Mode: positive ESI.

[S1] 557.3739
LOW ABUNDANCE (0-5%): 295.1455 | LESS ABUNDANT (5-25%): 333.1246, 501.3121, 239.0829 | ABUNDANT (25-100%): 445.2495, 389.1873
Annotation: Formula candidates: C34H54O4P+ (100% of fragment height). Eluted at 1748 s.

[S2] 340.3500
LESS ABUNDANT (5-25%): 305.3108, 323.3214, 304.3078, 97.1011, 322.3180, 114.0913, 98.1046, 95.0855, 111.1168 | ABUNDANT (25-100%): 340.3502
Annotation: Small ions: 114.0913 C6H12NO+, 97.1011 C7H13+, 95.0855 C7H11+. Eluted at 1753 s.

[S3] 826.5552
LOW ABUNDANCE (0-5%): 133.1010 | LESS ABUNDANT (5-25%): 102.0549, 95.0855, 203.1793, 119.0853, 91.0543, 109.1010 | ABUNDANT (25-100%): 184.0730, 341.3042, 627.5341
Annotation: Small ions: 119.0853 C9H11+, 102.0549 C4H8NO2+, 95.0855 C7H11+. Eluted at 1754 s.

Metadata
Source: Homo sapiens
MS platform: LTQ Orbitrap Velos
Preparation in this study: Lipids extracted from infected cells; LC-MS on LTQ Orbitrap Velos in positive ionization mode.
Time: 12 h post-infection
Method: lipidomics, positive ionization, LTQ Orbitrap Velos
Dose: MOI 5
Material: cells
Treatment: mock infection
Strain: 2B4
Title: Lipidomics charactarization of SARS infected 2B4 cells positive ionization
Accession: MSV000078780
